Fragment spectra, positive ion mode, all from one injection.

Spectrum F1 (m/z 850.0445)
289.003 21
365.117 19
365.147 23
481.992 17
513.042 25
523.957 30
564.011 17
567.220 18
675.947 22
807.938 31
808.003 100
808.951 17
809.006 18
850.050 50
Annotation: Precursor loses C3H6 to 808.003. Eluted at 2.9 min.

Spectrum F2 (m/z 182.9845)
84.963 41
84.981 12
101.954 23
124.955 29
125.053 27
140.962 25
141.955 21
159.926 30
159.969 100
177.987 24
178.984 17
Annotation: Likely inorganic or metal-containing ion. This scan alone may not settle the call. Eluted at 4.2 min.

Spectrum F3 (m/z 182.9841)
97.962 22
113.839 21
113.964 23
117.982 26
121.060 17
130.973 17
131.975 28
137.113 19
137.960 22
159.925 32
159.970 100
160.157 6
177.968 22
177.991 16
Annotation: Likely inorganic or metal-containing ion. This scan alone may not settle the call. Eluted at 4.6 min.

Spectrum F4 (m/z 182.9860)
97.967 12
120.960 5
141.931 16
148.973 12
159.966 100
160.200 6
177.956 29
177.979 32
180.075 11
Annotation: Likely inorganic or metal-containing ion. This scan alone may not settle the call. Eluted at 5.9 min.

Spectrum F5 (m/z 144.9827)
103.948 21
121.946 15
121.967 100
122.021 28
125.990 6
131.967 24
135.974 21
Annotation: Likely inorganic or metal-containing ion. This scan alone may not settle the call. Eluted at 6.4 min.

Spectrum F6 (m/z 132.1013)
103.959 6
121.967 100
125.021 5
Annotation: The ion is C6H14NO2+. Some main peaks are unassigned, so the spectrum may be mixed. Eluted at 9.3 min.

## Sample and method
MS platform: maXis
Study design: Skin swabs from human donor bodies decomposing outdoors at three facilities across seasons were profiled by untargeted LC-MS/MS. The study links metabolite changes during decomposition with microbial communities and aims to support postmortem interval prediction.
This injection: method: reverse phase C18, positive ESI, maXis II; run type: pooled QC
Dataset: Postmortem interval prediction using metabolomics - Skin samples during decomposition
